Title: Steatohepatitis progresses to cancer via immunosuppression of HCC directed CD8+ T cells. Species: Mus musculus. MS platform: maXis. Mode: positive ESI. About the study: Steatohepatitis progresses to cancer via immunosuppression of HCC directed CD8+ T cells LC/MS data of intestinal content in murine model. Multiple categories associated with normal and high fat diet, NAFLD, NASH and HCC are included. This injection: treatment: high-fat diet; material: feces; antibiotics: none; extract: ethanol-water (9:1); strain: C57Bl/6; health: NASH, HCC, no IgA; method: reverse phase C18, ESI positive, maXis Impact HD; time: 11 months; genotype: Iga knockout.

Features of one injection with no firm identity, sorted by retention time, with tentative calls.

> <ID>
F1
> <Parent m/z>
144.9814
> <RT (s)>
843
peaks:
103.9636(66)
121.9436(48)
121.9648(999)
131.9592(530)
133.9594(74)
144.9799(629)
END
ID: Reads as inorganic or metal-containing ion.

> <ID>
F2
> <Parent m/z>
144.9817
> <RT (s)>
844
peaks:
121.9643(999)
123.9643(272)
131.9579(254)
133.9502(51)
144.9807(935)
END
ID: Reads as inorganic or metal-containing ion.

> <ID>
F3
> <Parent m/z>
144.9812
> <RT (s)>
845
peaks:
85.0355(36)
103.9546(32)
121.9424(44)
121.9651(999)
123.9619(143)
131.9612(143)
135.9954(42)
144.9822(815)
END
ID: Reads as inorganic or metal-containing ion.

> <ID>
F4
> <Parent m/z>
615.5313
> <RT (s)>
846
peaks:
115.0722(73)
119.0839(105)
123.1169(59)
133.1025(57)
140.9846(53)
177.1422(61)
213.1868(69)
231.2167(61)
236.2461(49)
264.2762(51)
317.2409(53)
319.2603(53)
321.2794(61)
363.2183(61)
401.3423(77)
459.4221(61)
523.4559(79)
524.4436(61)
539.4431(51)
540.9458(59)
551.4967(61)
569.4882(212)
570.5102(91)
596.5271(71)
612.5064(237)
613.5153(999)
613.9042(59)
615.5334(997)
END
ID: Precursor loses C2H6O to 569.4882. By mass alone: 123.1169 C9H15+. Candidate ion formulas, none certain: C35H71N2O6+ 0.35. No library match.

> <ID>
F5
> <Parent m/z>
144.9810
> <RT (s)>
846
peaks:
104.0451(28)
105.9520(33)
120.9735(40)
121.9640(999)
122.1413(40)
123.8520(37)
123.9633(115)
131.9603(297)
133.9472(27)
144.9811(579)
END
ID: Reads as inorganic or metal-containing ion.

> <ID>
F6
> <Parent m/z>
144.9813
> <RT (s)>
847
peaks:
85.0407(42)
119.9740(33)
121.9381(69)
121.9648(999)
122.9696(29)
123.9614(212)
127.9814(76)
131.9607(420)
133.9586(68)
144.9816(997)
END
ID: Reads as inorganic or metal-containing ion.

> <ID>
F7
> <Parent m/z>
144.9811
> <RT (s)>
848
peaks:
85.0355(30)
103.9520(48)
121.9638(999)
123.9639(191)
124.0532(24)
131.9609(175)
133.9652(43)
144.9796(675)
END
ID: Reads as inorganic or metal-containing ion.

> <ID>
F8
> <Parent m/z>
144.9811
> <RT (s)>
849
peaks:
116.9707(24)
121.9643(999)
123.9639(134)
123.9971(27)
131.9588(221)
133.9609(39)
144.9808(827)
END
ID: Reads as inorganic or metal-containing ion.

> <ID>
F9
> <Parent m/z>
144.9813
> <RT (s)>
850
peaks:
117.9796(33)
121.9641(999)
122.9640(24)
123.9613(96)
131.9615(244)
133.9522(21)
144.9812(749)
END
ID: Reads as inorganic or metal-containing ion.

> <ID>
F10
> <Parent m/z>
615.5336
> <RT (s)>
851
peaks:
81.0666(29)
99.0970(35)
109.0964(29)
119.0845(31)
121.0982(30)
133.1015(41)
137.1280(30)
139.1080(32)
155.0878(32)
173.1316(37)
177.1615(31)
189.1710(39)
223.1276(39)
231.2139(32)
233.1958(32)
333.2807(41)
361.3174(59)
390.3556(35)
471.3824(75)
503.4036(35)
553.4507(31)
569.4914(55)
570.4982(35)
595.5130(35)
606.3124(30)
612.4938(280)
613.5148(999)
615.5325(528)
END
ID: Best ion formula, uncertain: C40H71O4+. This scan alone may not settle the call.

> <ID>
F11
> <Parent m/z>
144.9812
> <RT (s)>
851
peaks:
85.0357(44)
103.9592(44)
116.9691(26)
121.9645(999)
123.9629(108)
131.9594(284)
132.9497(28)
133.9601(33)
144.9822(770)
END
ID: Reads as inorganic or metal-containing ion.

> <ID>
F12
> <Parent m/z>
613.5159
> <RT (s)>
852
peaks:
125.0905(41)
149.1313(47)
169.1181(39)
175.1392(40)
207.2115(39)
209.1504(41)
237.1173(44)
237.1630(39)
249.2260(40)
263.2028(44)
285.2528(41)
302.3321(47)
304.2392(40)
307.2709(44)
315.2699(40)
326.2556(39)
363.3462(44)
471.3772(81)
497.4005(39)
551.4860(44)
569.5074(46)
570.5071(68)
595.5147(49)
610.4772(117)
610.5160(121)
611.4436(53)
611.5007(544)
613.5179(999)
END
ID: Best ion formula, uncertain: C38H70NaO4+. This scan alone may not settle the call.

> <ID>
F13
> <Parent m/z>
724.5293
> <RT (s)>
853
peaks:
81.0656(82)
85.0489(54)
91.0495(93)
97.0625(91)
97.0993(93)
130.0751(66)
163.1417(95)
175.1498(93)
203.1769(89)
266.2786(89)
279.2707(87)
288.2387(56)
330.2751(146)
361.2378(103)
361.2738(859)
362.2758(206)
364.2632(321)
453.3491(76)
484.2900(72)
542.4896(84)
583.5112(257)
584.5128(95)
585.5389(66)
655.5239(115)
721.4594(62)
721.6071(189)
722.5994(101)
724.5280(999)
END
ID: Likely formula C41H74NO7P ([M+H]+, ion C41H75NO7P+).

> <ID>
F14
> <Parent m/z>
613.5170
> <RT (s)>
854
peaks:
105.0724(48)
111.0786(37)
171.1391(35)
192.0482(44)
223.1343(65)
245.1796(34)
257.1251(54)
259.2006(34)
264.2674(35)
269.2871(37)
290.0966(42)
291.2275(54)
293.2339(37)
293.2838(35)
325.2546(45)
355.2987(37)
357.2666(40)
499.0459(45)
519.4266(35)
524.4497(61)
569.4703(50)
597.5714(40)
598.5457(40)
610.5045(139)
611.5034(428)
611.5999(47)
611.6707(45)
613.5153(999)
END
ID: Best ion formula, uncertain: C40H69O4+. This scan alone may not settle the call.

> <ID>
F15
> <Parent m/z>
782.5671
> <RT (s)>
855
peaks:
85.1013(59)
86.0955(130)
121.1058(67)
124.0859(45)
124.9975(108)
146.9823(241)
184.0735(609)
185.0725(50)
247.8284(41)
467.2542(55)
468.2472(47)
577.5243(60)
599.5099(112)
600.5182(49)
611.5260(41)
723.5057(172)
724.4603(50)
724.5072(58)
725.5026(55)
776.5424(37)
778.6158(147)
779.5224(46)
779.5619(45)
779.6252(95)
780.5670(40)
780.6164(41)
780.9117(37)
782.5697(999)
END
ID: By mass alone: 124.0859 C6H10N3+, 86.0955 C5H12N+, 85.1013 C6H13+. Formula: undetermined. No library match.

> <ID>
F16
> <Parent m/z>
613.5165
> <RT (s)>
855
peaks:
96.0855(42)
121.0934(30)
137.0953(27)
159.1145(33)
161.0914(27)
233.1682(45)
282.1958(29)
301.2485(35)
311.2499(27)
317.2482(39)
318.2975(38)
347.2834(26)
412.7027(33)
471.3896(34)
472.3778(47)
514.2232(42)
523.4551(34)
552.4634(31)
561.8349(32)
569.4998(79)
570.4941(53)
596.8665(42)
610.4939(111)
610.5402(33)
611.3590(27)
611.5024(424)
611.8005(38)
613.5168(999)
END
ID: Best ion formula, uncertain: C40H69O4+. This scan alone may not settle the call.

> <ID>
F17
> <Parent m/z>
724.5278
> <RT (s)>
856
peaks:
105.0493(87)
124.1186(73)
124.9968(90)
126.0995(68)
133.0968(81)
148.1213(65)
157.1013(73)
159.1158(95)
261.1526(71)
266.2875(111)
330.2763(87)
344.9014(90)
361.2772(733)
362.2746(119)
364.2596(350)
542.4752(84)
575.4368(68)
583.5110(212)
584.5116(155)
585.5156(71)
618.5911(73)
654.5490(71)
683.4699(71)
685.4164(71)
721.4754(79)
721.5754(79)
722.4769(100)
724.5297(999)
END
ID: The ion is C41H75NO7P+.

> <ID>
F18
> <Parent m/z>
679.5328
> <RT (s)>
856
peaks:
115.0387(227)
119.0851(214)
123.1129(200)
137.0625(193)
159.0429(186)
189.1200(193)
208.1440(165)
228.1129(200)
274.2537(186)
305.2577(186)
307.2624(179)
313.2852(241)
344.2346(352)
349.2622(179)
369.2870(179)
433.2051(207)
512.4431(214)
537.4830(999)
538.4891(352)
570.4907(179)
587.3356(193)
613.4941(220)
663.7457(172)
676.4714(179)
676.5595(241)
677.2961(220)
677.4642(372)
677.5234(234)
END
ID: By mass alone: 119.0851 C9H11+, 115.0387 C5H7O3+. Formula: undetermined. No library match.

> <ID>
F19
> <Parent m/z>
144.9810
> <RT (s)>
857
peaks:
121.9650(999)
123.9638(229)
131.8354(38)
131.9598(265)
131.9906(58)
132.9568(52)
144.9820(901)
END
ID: Reads as inorganic or metal-containing ion.
